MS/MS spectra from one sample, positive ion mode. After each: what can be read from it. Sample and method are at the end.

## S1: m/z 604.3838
(177.1268, 999)(C12H17O+) (121.0644, 468)(C8H9O+) (87.0438, 243)(C4H7O2+) (161.0959, 228)(C11H13O+) (163.0750, 206)(C10H11O2+) (178.1313, 172) (219.1372, 149)(C14H19O2+) (122.0683, 59) (89.0593, 33) (95.0842, 31) (147.0793, 30) (163.1000, 24) (105.0695, 24) (164.0785, 23) (207.1022, 22) (116.0558, 22) (195.1163, 20)
Annotation?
[M+NH4]+ of C34H50O8, probably Cc1cc(CCC(=O)OCCOCCOCCOC(=O)CCc2cc(C)c(O)c(C(C)(C)C)c2)cc(C(C)(C)C)c1O. Likely class: Benzene and substituted derivatives. Retention time: 7.0 min.
Possible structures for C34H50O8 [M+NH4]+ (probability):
  Cc1cc(CCC(=O)OCCOCCOCCOC(=O)CCc2cc(C)c(O)c(C(C)(C)C)c2)cc(C(C)(C)C)c1O 0.71
  Cc1cc(CCC(=O)OCCOCCOCCOC(=O)CCc2cc(C)c(O)c(C(C)(C)C)c2)cc(CC(C)C)c1O 0.03
  none of these 0.26

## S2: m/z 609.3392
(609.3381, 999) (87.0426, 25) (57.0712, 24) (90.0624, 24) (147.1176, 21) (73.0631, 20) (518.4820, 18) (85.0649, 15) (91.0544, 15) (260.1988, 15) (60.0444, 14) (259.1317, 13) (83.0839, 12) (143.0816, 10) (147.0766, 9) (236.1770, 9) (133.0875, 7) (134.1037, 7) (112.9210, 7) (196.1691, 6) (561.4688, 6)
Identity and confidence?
Best ion formula, uncertain: C34H50NaO8+. A better scan would help confirm this. Retention time: 7.0 min.

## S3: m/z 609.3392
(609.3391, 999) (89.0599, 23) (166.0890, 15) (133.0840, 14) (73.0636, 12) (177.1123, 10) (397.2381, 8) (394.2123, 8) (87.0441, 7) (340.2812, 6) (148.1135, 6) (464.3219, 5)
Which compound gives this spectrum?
Best ion formula, uncertain: C34H50NaO8+. A better scan would help confirm this. Retention time: 7.0 min.

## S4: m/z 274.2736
(70.0649, 999)(C4H8N+) (57.0696, 968)(C4H9+) (55.0552, 363)(C4H7+) (59.0493, 343)(C3H7O+) (248.1271, 230) (87.0439, 229)(C4H7O2+ (C12H29N lost)) (71.0870, 168) (143.0841, 158) (88.0750, 143)(C4H10NO+ (C12H26O lost)) (58.0751, 116) (67.0554, 109) (84.9588, 105) (256.2654, 92) (158.9030, 84) (212.2420, 83) (174.1028, 51)
Annotation?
Tentatively Lauryldiethanolamine, CCCCCCCCCCCCN(CCO)CCO or a related isomer (C16H35NO2, [M+H]+). Likely class: Organonitrogen compounds. A better scan would help confirm this. Retention time: 6.9 min.
Possible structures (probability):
  Lauryldiethanolamine, CCCCCCCCCCCCN(CCO)CCO as [M+H]+ 0.48
  Palmitic acid, CCCCCCCCCCCCCCCC(=O)O as [M+NH4]+ 0.08
  Methyl pentadecanoate, CCCCCCCCCCCCCCC(=O)OC as [M+NH4]+ 0.03
  none of these 0.41

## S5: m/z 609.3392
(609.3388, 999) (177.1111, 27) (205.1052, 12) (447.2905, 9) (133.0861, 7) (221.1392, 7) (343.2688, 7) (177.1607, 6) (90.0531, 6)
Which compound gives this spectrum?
Best ion formula, uncertain: C34H50NaO8+. A better scan would help confirm this. Retention time: 6.9 min.

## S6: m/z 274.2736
(57.0701, 999)(C4H9+) (70.0652, 959)(C4H8N+) (106.0862, 366)(C4H12NO2+ (C12H24 lost)) (143.0852, 352) (73.0284, 328)(C3H5O2+) (71.0852, 312)(C5H11+) (93.0686, 285) (60.0523, 262) (83.0483, 234)(C5H7O+ (C11H29NO lost)) (106.0642, 163) (56.0211, 125) (100.1101, 116) (58.0732, 100) (218.0948, 78) (260.1414, 74) (62.0606, 62)(C2H8NO+) (59.0490, 42)(C3H7O+) (106.1070, 41) (70.0970, 39)
Annotation?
C16H36NO2+; most likely C16H35NO2 as [M+H]+. No structure assigned. Likely class: Fatty Acyls. Retention time: 6.9 min.
Possible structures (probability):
  Lauryldiethanolamine, CCCCCCCCCCCCN(CCO)CCO as [M+H]+ 0.17
  Ethyl myristate, CCCCCCCCCCCCCC(=O)OCC as [M+NH4]+ 0.07
  none of these 0.76

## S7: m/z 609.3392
(89.0595, 999) (81.0691, 485)(C6H9+) (196.1690, 393) (87.0411, 389) (135.1179, 291) (168.1353, 199) (272.1020, 193)(C14H17NaO4+•) (376.2631, 177) (322.8645, 158) (302.2001, 95) (121.0610, 92) (466.2268, 73) (166.1217, 41)
Which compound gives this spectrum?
Best ion formula, uncertain: C34H50NaO8+. A better scan would help confirm this. Retention time: 6.9 min.

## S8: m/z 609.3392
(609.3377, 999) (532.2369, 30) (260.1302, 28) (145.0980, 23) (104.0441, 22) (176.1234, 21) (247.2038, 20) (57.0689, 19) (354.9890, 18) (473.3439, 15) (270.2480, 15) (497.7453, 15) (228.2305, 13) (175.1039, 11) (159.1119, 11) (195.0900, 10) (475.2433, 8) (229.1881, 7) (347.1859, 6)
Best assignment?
Best ion formula, uncertain: C34H50NaO8+. A better scan would help confirm this. Retention time: 7.0 min.

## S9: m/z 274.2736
(57.0694, 999)(C4H9+) (70.0648, 843)(C4H8N+) (68.0497, 490)(C4H6N+) (153.0704, 366) (79.0536, 303)(C6H7+ (C10H29NO2 lost)) (98.9094, 289) (81.0694, 206)(C6H9+ (C10H27NO2 lost))
Identity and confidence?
Tentatively Lauryldiethanolamine, CCCCCCCCCCCCN(CCO)CCO or a related isomer (C16H35NO2, [M+H]+). Retention time: 6.9 min.
Possible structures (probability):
  Lauryldiethanolamine, CCCCCCCCCCCCN(CCO)CCO as [M+H]+ 0.47
  Ethyl myristate, CCCCCCCCCCCCCC(=O)OCC as [M+NH4]+ 0.06
  none of these 0.47

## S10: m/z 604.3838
(263.1636, 999)(C16H23O3+) (207.1005, 764)(C12H15O3+) (475.2314, 207)(C26H35O8+ (C8H19N lost)) (264.1669, 194) (177.1261, 181) (87.0444, 160)(C4H7O2+) (208.1040, 109) (121.0654, 50)(C8H9O+) (604.3792, 30)(C34H54NO8+ (precursor)) (178.1293, 27) (265.1680, 27) (219.1416, 24) (477.2387, 21)
Identity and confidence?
[M+NH4]+ of C34H50O8, probably Cc1cc(CCC(=O)OCCOCCOCCOC(=O)CCc2cc(C)c(O)c(C(C)(C)C)c2)cc(C(C)(C)C)c1O. Likely class: Benzene and substituted derivatives. Retention time: 6.8 min.
Possible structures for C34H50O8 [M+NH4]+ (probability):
  Cc1cc(CCC(=O)OCCOCCOCCOC(=O)CCc2cc(C)c(O)c(C(C)(C)C)c2)cc(C(C)(C)C)c1O 0.74
  Cc1cc(O)c(C(C)(C)C)cc1CCC(=O)OCCOCCOCCOC(=O)CCc1cc(C(C)(C)C)c(O)cc1C 0.05
  none of these 0.21

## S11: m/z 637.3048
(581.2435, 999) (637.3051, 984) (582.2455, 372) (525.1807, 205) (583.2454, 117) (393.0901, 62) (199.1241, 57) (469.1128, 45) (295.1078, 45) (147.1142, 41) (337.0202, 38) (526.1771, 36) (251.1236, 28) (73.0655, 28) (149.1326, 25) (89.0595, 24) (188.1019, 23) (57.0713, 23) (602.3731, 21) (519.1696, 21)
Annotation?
Best ion formula, uncertain: C23H46N6NaO13+. A better scan would help confirm this. Retention time: 7.0 min.

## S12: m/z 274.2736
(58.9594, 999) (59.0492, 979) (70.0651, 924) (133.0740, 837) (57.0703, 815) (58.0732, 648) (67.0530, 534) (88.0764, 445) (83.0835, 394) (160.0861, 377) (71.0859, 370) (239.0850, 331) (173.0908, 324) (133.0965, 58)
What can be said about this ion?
C16H36NO2+; most likely C16H35NO2 as [M+H]+. No structure assigned. Retention time: 6.8 min.

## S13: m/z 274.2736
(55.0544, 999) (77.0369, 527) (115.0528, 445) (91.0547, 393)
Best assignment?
Ion formula C16H36NO2+; adduct and structure open. A better scan would help confirm this. Retention time: 6.8 min.

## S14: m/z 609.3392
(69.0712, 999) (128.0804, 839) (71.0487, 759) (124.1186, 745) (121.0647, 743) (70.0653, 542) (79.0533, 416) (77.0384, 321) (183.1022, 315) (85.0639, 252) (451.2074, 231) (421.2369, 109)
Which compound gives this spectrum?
Fragments with one fitting formula: 79.0533 C6H7+, 77.0384 C6H5+, 70.0653 C4H8N+. Formula: undetermined. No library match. Retention time: 6.9 min.

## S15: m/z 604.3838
(177.1268, 999)(C12H17O+) (121.0644, 280)(C8H9O+) (178.1296, 214) (163.0753, 194)(C10H11O2+) (87.0434, 173)(C4H7O2+) (161.0958, 155)(C11H13O+) (219.1361, 95) (122.0678, 55) (164.0791, 37) (204.1135, 33) (105.0716, 26) (162.1003, 22) (133.0847, 21)
Annotation?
[M+NH4]+ of C34H50O8, probably Cc1cc(CCC(=O)OCCOCCOCCOC(=O)CCc2cc(C)c(O)c(C(C)(C)C)c2)cc(C(C)(C)C)c1O. Likely class: Benzene and substituted derivatives. Retention time: 7.0 min.
Possible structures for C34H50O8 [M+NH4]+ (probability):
  Cc1cc(CCC(=O)OCCOCCOCCOC(=O)CCc2cc(C)c(O)c(C(C)(C)C)c2)cc(C(C)(C)C)c1O 0.72
  Cc1cc(CCC(=O)OCCOCCOCCOC(=O)CCc2cc(C)c(O)c(C(C)(C)C)c2)cc(CC(C)C)c1O 0.03
  none of these 0.25

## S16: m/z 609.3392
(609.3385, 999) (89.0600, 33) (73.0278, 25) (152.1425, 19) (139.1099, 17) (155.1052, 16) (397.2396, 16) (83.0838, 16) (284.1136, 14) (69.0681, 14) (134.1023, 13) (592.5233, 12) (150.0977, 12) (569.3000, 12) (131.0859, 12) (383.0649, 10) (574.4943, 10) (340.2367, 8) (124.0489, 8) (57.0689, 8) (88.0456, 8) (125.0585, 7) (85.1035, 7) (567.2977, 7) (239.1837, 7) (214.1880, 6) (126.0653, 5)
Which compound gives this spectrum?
Best ion formula, uncertain: C34H50NaO8+. A better scan would help confirm this. Retention time: 7.0 min.

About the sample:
Sample origin: Tunicata
MS platform: 6545 Q-TOF LC/MS
Study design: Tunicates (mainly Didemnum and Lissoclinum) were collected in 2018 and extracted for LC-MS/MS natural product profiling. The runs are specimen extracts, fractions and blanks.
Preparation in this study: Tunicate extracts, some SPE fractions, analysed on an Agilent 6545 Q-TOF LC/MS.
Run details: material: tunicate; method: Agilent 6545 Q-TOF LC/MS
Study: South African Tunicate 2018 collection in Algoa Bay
